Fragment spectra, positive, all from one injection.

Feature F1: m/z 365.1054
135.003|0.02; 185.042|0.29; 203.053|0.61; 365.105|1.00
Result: Ion C12H22NaO11+, likely [M+Na]+ of C12H22O11; structure open. Estimated probability 0.81. Elutes at 0.7 min.
Fragment ions: 185.042 C6H10NaO5+ | 203.053 C6H12NaO6+ | 365.105 C12H22NaO11+ (precursor)

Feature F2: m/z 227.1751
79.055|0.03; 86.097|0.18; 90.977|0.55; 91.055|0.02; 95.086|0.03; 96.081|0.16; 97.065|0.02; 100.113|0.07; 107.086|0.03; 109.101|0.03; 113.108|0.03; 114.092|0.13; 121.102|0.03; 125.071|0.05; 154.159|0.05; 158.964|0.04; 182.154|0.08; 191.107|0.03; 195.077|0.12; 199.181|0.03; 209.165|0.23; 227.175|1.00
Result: Tentative composition C12H23N2O2+. Estimated probability 0.62. Elutes at 1.2 min.
Fragment ions: 79.055 C6H7+ | 86.097 C5H12N+ | 91.055 C7H7+ | 95.086 C7H11+ | 96.081 C6H10N+ | 97.065 C6H9O+ | 100.113 C6H14N+ | 107.086 C8H11+ | 109.101 C8H13+ | 113.108 C6H13N2+ | 114.092 C6H12NO+ | 121.102 C9H13+ | 125.071 C6H9N2O+ | 154.159 C10H20N+ | 182.154 C11H20NO+ | 199.181 C11H23N2O+ | 209.165 C12H21N2O+ | 227.175 C12H23N2O2+ (precursor)

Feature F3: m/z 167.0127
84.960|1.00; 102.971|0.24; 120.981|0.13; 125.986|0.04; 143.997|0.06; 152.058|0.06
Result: Reads as inorganic or metal-containing ion. Estimated probability 0.80. Elutes at 1.3 min.

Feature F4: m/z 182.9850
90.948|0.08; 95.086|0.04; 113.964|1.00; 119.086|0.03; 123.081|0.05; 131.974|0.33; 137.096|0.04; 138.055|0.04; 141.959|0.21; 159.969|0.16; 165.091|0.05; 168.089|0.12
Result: Reads as inorganic or metal-containing ion. A better scan would help confirm this. Estimated probability 0.78. Elutes at 1.6 min.

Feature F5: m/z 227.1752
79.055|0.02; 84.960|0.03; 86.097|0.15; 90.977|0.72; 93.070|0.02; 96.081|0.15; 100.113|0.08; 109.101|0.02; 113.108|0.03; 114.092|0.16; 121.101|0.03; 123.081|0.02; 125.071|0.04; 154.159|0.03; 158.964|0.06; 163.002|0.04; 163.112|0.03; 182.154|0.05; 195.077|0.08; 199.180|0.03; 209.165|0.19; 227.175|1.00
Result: Tentative composition C12H23N2O2+. Elutes at 3.2 min.

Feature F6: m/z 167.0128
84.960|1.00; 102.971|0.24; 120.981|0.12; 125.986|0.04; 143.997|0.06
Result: Reads as inorganic or metal-containing ion. Estimated probability 0.80. Elutes at 3.3 min.

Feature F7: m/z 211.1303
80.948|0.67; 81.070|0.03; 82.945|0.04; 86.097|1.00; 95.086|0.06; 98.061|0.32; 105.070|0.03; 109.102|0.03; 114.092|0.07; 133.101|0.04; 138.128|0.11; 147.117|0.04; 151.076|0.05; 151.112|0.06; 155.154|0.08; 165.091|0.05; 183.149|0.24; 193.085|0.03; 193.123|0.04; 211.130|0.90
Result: No annotation. Elutes at 3.8 min.

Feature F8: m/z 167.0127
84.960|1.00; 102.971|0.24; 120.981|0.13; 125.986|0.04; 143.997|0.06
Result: Reads as inorganic or metal-containing ion. Estimated probability 0.80. Elutes at 4.6 min.

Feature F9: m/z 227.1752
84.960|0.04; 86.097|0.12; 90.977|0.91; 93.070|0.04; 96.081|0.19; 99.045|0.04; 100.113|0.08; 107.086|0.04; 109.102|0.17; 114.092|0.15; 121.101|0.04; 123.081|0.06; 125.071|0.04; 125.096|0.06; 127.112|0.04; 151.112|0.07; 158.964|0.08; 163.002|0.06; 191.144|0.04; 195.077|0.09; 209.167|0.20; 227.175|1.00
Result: Tentative composition C12H23N2O2+. Elutes at 4.8 min.

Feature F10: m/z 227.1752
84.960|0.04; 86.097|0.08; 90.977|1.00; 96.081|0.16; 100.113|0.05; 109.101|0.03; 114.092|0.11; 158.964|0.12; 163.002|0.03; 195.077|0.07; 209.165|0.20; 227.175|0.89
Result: Tentative composition C12H23N2O2+. Elutes at 6.7 min.

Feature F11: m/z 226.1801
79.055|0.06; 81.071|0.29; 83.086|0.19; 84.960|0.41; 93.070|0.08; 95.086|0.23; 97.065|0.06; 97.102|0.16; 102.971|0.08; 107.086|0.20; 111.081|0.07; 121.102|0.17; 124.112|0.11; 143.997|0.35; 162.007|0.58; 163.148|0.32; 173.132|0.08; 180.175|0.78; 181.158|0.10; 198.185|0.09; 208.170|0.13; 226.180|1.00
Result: Tentative composition C13H24NO2+. Estimated probability 0.80. Elutes at 7.3 min.
Fragment ions: 79.055 C6H7+ | 81.071 C6H9+ | 83.086 C6H11+ | 93.070 C7H9+ | 95.086 C7H11+ | 97.065 C6H9O+ | 97.102 C7H13+ | 107.086 C8H11+ | 111.081 C7H11O+ | 121.102 C9H13+ | 124.112 C8H14N+ | 163.148 C12H19+ | 173.132 C13H17+ | 180.175 C12H22N+ | 181.158 C12H21O+ | 198.185 C12H24NO+ | 208.170 C13H22NO+ | 226.180 C13H24NO2+ (precursor)

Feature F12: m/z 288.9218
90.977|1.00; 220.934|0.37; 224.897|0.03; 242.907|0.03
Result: Reads as inorganic or metal-containing ion. A better scan would help confirm this. Estimated probability 0.78. Elutes at 8.9 min.

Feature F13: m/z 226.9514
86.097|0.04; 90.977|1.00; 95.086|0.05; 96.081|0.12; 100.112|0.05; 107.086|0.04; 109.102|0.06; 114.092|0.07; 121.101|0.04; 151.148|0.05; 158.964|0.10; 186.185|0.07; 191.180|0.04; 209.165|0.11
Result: Likely salt cluster ion: C3H3O6Na4+. A better scan would help confirm this. Estimated probability 0.92. Elutes at 9.6 min.

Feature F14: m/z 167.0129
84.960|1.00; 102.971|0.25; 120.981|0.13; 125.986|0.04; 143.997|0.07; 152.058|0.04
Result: Reads as inorganic or metal-containing ion. Estimated probability 0.80. Elutes at 10.1 min.

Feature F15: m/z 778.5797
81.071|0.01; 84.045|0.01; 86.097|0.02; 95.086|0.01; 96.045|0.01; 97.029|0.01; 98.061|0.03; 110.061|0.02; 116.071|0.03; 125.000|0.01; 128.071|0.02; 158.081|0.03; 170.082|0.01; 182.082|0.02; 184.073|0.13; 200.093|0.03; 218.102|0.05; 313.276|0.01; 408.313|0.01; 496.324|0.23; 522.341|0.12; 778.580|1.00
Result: No annotation. Elutes at 10.6 min.

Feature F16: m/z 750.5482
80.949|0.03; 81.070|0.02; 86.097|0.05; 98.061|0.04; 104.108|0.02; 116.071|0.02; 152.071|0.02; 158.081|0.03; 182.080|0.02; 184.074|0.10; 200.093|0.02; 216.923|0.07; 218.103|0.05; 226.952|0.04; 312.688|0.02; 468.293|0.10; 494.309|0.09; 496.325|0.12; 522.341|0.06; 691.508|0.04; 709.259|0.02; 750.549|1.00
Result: Formula candidates: C41H77NNaO9+ 0.15. Elutes at 10.7 min.

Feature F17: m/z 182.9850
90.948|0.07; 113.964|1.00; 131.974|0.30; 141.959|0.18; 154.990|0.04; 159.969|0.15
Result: Reads as inorganic or metal-containing ion. Estimated probability 0.80. Elutes at 10.7 min.

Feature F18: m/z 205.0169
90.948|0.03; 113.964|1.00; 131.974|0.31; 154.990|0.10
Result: Reads as inorganic or metal-containing ion. Estimated probability 0.80. Elutes at 10.7 min.

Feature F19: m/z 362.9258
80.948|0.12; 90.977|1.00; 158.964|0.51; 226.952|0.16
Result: Likely salt cluster ion: C5H5O10Na6+. Estimated probability 0.94. Elutes at 10.7 min.

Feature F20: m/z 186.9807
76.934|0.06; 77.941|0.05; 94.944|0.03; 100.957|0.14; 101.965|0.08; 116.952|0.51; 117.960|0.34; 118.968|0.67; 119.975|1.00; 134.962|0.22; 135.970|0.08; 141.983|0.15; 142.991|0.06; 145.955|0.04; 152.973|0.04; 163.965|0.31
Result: Reads as inorganic or metal-containing ion. Estimated probability 0.80. Elutes at 10.8 min.

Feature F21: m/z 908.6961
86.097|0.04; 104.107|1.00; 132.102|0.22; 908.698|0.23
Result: Tentative composition C56H94NO8+. Estimated probability 0.69. Elutes at 10.8 min.
Fragment ions: 104.107 C5H14NO+ | 132.102 C6H14NO2+ | 908.698 C56H94NO8+ (precursor)

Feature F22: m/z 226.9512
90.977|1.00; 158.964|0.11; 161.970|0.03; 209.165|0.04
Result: Reads as inorganic or metal-containing ion. Estimated probability 0.80. Elutes at 10.9 min.

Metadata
Mass spectrometer: Q Exactive
Preparation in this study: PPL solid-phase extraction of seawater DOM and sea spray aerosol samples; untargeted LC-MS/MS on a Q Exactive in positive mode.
Run details: run type: standard; dose: 10 ng/mL; material: brevetoxin and okadaic acid standard mix; setting: coastal pier, red tide bloom
Dataset: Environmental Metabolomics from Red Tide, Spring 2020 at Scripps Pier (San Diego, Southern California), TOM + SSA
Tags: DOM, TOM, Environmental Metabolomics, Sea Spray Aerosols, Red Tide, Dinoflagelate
